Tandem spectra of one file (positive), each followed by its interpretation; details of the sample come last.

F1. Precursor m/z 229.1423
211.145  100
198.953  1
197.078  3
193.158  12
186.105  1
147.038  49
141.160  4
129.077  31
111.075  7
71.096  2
Best ion formula, uncertain: C12H21O4+. A better scan would help confirm this. Much of the strong signal is not assigned to this ion. Retention 0.1 min.

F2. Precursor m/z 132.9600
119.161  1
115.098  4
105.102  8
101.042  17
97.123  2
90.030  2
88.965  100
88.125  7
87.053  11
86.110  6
Likely inorganic or metal-containing ion. A better scan would help confirm this. Retention 0.2 min.

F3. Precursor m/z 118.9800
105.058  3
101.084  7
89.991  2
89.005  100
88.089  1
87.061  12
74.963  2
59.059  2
Likely inorganic or metal-containing ion. A better scan would help confirm this. Retention 0.3 min.

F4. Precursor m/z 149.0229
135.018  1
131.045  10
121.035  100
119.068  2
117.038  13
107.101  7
Best ion formula, uncertain: C8H5O3+. A better scan would help confirm this. Much of the strong signal is not assigned to this ion. Retention 0.7 min.

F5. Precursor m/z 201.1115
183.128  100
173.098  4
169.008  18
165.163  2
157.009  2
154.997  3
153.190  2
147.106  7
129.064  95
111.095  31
Best ion formula, uncertain: C10H17O4+. A better scan would help confirm this. Much of the strong signal is not assigned to this ion. Retention 0.8 min.

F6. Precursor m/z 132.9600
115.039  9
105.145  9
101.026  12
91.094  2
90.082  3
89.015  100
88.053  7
Likely inorganic or metal-containing ion. A better scan would help confirm this. Retention 1.0 min.

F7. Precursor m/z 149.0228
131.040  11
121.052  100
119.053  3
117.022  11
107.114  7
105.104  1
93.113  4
Best ion formula, uncertain: C8H5O3+. A better scan would help confirm this. Much of the strong signal is not assigned to this ion. Retention 1.1 min.

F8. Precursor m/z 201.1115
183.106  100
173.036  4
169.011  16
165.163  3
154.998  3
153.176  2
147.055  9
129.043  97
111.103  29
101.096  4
Best ion formula, uncertain: C10H17O4+. A better scan would help confirm this. Much of the strong signal is not assigned to this ion. Retention 1.3 min.

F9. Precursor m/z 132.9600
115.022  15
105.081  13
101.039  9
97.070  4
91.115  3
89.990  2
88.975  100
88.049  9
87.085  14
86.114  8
Likely inorganic or metal-containing ion. A better scan would help confirm this. Retention 1.4 min.

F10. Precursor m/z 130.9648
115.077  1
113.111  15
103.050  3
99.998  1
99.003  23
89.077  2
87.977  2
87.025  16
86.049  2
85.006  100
Likely inorganic or metal-containing ion. A better scan would help confirm this. Retention 1.5 min.

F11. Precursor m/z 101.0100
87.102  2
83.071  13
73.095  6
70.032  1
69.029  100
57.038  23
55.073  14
Likely inorganic or metal-containing ion. A better scan would help confirm this. Retention 1.6 min.

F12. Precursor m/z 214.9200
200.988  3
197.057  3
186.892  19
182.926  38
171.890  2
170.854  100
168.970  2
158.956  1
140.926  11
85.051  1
Likely inorganic or metal-containing ion. Retention 1.6 min.

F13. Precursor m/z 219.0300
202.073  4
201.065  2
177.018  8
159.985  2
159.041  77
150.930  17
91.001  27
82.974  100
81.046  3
Likely inorganic or metal-containing ion. A better scan would help confirm this. Retention 1.8 min.

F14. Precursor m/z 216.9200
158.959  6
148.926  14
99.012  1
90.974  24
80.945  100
Likely inorganic or metal-containing ion. Retention 1.8 min.

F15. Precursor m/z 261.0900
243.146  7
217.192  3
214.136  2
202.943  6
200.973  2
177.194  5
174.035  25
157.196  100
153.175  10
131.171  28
Ion formula C8H18N2NaO4S+; adduct and structure open. A better scan would help confirm this. Much of the strong signal is not assigned to this ion. Retention 1.8 min.

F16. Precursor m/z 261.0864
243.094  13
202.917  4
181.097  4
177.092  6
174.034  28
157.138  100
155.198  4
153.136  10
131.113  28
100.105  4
Ion formula C8H18N2NaO4S+; adduct and structure open. A better scan would help confirm this. Much of the strong signal is not assigned to this ion. Retention 1.9 min.

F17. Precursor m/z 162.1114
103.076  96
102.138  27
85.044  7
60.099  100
Best ion formula, uncertain: C7H16NO3+. A better scan would help confirm this. Much of the strong signal is not assigned to this ion. Retention 1.9 min.

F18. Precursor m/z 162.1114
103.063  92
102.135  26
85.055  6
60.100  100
Best ion formula, uncertain: C7H16NO3+. A better scan would help confirm this. Much of the strong signal is not assigned to this ion. Retention 1.9 min.

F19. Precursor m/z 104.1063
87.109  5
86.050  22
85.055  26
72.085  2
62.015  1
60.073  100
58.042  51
Ion formula C5H14NO+; adduct and structure open. A better scan would help confirm this. Much of the strong signal is not assigned to this ion. Retention 1.9 min.

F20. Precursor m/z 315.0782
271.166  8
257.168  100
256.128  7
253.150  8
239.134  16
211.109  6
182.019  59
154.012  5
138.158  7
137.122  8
Ion formula C10H16N2NaO8+; adduct and structure open. A better scan would help confirm this. Much of the strong signal is not assigned to this ion. Retention 1.9 min.

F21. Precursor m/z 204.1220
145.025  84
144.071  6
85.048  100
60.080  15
Ion formula C9H18NO4+; adduct and structure open. A better scan would help confirm this. Retention 2.0 min.

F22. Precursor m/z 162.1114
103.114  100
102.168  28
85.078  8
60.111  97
Best ion formula, uncertain: C7H16NO3+. A better scan would help confirm this. Much of the strong signal is not assigned to this ion. Retention 2.1 min.

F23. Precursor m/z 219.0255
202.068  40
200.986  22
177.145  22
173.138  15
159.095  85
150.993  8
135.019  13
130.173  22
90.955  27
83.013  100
Likely inorganic or metal-containing ion. A better scan would help confirm this. Retention 2.1 min.

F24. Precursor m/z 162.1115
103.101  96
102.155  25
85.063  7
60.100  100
Best ion formula, uncertain: C7H16NO3+. A better scan would help confirm this. Much of the strong signal is not assigned to this ion. Retention 2.1 min.

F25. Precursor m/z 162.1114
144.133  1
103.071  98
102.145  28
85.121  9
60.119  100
Best ion formula, uncertain: C7H16NO3+. A better scan would help confirm this. Much of the strong signal is not assigned to this ion. Retention 2.2 min.

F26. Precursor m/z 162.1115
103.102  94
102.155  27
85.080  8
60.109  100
Best ion formula, uncertain: C7H16NO3+. A better scan would help confirm this. Much of the strong signal is not assigned to this ion. Retention 2.2 min.

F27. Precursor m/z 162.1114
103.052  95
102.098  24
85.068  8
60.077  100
Ion formula C7H16NO3+; adduct and structure open. A better scan would help confirm this. Much of the strong signal is not assigned to this ion. Retention 2.2 min.

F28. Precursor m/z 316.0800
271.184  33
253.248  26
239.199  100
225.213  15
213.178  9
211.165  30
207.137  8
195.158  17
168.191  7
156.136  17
Best ion formula, uncertain: C10H16N2NaO8+. The selected precursor is its M+1 isotope peak. Retention 2.3 min.

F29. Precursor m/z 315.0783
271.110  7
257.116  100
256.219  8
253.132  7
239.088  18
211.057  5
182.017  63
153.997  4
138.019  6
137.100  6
Best ion formula, uncertain: C10H16N2NaO8+. A better scan would help confirm this. Much of the strong signal is not assigned to this ion. Retention 2.5 min.

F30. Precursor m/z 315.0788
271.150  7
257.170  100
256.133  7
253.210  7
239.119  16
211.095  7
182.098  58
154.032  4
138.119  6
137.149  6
Best ion formula, uncertain: C10H16N2NaO8+. A better scan would help confirm this. Much of the strong signal is not assigned to this ion. Retention 3.7 min.

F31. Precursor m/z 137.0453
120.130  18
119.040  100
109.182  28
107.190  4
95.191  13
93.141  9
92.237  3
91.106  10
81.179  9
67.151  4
Best ion formula, uncertain: C5H5N4O+. A better scan would help confirm this. Much of the strong signal is not assigned to this ion. Retention 3.7 min.

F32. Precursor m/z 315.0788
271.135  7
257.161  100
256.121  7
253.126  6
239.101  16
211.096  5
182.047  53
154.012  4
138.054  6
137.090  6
Ion formula C10H16N2NaO8+; adduct and structure open. A better scan would help confirm this. Much of the strong signal is not assigned to this ion. Retention 4.0 min.

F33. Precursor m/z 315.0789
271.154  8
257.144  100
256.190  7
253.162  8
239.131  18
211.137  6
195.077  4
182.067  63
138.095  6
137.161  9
Best ion formula, uncertain: C10H16N2NaO8+. A better scan would help confirm this. Much of the strong signal is not assigned to this ion. Retention 4.5 min.

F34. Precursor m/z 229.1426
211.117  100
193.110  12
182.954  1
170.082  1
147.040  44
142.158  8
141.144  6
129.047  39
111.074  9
Best ion formula, uncertain: C12H21O4+. A better scan would help confirm this. Much of the strong signal is not assigned to this ion. Retention 4.8 min.

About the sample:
Mass spectrometer: LTQ Orbitrap Velos (Thermo Scientific)
Study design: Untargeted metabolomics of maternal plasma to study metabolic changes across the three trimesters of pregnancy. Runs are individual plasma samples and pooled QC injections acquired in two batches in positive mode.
Sample: run type: pooled QC
Study: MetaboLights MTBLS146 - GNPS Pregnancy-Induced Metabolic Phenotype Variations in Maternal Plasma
